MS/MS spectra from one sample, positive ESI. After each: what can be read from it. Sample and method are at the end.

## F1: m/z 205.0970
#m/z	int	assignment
146.0582	0.07
159.0903	0.06	C10H11N2+ tryptophan immonium
170.0569	0.04
188.0700	1.00	C11H10NO2+ (NH3 lost)
189.0733	0.20
205.0984	0.33	C11H13N2O2+ precursor
Result: [M+H]+ of C11H12N2O2, probably Tryptophan, NC(Cc1c[nH]c2ccccc12)C(=O)O. Class: Indoles and derivatives. A better scan would help confirm this. RT = 46 s.
Possible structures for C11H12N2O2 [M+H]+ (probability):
- Tryptophan, NC(Cc1c[nH]c2ccccc12)C(=O)O: 79%
- not listed: 21%

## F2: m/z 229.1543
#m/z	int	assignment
113.0594	0.08	C6H9O2+
115.0871	0.14	C5H11N2O+
116.0603	0.09
118.0796	0.06
138.0856	0.11
149.0557	0.08
169.0853	0.11	C9H13O3+ (C2H8N2 lost)
183.1121	0.41	C9H15N2O2+ (C2H6O lost)
184.1194	0.09
204.9639	0.13
212.0829	0.10
229.1563	1.00	C11H21N2O3+ precursor
Result: Ion formula probably C11H21N2O3+. RT = 47 s

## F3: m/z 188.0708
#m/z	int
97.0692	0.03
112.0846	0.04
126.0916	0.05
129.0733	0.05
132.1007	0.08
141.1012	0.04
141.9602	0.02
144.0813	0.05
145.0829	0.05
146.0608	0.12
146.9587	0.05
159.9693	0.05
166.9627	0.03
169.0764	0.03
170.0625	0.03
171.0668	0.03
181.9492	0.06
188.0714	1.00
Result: Ion formula probably C11H10NO2+. RT = 48 s

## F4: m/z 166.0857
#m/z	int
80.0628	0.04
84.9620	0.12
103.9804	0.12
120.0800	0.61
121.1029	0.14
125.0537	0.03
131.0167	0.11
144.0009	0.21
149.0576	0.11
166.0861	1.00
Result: [M+H]+ of C9H11NO2, probably Phenylalanine, NC(Cc1ccccc1)C(=O)O. RT = 48 s

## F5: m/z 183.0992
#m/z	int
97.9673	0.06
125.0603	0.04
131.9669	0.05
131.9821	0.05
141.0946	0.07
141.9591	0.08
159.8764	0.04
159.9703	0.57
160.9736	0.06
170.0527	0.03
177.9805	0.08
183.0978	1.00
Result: Likely inorganic or metal-containing ion. RT = 48 s

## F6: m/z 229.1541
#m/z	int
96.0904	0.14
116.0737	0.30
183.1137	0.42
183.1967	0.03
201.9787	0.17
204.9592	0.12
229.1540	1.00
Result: The ion is C11H21N2O3+. A better scan would help confirm this. RT = 48 s

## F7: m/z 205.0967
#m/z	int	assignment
146.0600	0.05	C9H8NO+ (C2H5NO lost)
159.0921	0.05	C10H11N2+ tryptophan immonium
188.0698	1.00	C11H10NO2+ (NH3 lost)
189.0702	0.12
205.0966	0.33	C11H13N2O2+ precursor
Result: [M+H]+ of C11H12N2O2, probably Tryptophan, NC(Cc1c[nH]c2ccccc12)C(=O)O. Class: Indoles and derivatives. RT = 49 s.
Possible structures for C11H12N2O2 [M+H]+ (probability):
- Tryptophan, NC(Cc1c[nH]c2ccccc12)C(=O)O: 78%
- not listed: 22%

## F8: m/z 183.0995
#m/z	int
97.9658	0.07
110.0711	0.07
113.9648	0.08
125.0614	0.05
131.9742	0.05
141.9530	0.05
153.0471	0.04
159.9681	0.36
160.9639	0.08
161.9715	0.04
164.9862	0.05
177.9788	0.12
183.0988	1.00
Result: Likely inorganic or metal-containing ion. A better scan would help confirm this. RT = 49 s

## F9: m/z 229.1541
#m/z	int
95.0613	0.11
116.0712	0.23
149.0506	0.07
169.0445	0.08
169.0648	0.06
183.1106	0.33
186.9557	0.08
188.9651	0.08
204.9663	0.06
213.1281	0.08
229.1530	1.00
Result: Ion formula probably C11H21N2O3+. RT = 50 s

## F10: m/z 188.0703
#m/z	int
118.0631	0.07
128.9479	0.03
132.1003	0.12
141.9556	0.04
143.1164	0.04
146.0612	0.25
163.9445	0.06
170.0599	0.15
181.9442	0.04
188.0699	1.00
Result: The ion is C11H10NO2+. RT = 51 s

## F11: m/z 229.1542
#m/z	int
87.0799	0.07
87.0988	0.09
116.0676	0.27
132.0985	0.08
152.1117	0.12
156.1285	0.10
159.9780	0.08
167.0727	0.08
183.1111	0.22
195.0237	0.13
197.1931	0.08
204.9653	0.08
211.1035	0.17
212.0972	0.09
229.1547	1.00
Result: The ion is C11H21N2O3+. A better scan would help confirm this. RT = 51 s

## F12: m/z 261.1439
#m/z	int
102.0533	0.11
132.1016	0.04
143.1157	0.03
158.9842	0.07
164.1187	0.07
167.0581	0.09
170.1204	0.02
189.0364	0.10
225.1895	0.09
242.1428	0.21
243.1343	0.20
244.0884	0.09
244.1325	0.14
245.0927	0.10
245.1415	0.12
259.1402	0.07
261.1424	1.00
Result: The ion is C11H21N2O5+. A better scan would help confirm this. RT = 52 s

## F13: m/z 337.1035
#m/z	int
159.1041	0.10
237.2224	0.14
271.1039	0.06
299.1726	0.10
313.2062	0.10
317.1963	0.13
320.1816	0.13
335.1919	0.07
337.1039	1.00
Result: Ion formula probably C18H18NaO5+. This ion alone may not settle the call. RT = 57 s

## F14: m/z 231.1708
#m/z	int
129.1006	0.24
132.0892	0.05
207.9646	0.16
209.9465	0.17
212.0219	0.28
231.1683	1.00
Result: Ion formula probably C11H23N2O3+. A better scan would help confirm this. RT = 58 s

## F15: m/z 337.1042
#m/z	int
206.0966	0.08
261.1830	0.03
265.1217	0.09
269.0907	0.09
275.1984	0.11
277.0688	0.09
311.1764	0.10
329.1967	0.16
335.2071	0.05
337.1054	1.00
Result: The ion is C18H18NaO5+. This ion alone may not settle the call. RT = 58 s

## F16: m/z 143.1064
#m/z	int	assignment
84.0420	0.09
97.1021	0.20	C7H13+ (CH2O2 lost)
116.9853	0.15
125.0970	0.15	C8H13O+ (H2O lost)
126.0383	0.04
143.1066	1.00	C8H15O2+ precursor
Result: C8H15O2+; most likely C8H14O2 as [M+H]+. No structure assigned. RT = 59 s.
Possible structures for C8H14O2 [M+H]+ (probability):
- Cyclohexylacetic acid, O=C(O)CC1CCCCC1: 30%
- CCCC1CCCC(=O)O1: 4%
- gamma-Octanolactone, CCCCC1CCC(=O)O1: 3%
- not listed: 63%

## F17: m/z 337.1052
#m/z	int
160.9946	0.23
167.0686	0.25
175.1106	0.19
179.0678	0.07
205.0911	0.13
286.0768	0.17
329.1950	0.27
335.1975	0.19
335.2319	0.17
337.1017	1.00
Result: Ion formula probably C18H18NaO5+. This ion alone may not settle the call. RT = 59 s

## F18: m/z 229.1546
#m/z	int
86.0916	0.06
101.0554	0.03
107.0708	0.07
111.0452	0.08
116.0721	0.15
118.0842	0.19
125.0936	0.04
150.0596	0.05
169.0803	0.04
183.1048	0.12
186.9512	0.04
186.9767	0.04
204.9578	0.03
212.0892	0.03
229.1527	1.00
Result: The ion is C11H21N2O3+. A better scan would help confirm this. RT = 69 s

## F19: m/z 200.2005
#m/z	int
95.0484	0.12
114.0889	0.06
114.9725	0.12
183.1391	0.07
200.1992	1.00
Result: Ion formula probably C12H26NO+. RT = 69 s

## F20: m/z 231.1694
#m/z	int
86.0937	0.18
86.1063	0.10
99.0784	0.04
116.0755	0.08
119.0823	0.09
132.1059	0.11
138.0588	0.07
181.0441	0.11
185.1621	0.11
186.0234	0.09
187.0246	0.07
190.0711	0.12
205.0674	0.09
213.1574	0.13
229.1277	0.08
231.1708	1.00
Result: Ion formula probably C11H23N2O3+. A better scan would help confirm this. RT = 70 s

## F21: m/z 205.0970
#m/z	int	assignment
144.0796	0.05	C10H10N+ (CH3NO2 lost)
146.0602	0.20	C9H8NO+ (C2H5NO lost)
159.0891	0.06
188.0701	1.00	C11H10NO2+ (NH3 lost)
189.0726	0.14
205.0976	0.35	C11H13N2O2+ precursor
Result: [M+H]+ of C11H12N2O2, probably Tryptophan, NC(Cc1c[nH]c2ccccc12)C(=O)O. Class: Indoles and derivatives. RT = 72 s.
Possible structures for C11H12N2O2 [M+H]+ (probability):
- Tryptophan, NC(Cc1c[nH]c2ccccc12)C(=O)O: 84%
- not listed: 16%

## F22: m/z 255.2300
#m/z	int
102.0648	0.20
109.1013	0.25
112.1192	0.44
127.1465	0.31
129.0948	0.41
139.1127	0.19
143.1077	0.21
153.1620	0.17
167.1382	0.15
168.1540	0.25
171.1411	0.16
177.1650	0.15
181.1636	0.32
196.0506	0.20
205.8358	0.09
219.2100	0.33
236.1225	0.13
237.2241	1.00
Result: C16H31O2+; most likely C16H30O2 as [M+H]+. No structure assigned. Much of the strong signal is not assigned to this ion. RT = 73 s

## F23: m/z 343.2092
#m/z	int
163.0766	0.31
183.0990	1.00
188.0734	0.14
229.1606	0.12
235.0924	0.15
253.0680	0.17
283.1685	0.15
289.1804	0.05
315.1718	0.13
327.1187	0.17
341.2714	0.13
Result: The ion is C16H32NaO6+. A better scan would help confirm this. RT = 75 s

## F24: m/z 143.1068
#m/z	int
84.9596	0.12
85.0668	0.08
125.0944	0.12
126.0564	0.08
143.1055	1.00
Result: Ion formula probably C8H15O2+. A better scan would help confirm this. RT = 76 s

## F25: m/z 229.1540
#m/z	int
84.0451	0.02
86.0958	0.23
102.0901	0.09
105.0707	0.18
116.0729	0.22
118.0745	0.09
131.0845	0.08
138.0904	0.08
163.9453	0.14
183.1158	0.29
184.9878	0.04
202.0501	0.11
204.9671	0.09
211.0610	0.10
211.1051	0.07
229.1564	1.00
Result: The ion is C11H21N2O3+. A better scan would help confirm this. RT = 76 s

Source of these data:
Organism: Homo sapiens
Acquired on: maXis
Preparation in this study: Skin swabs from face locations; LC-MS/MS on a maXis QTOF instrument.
Run details: time: day 1, 24 hours after first use; material: facial skin swab; treatment: Colgate facial cleanser
Project: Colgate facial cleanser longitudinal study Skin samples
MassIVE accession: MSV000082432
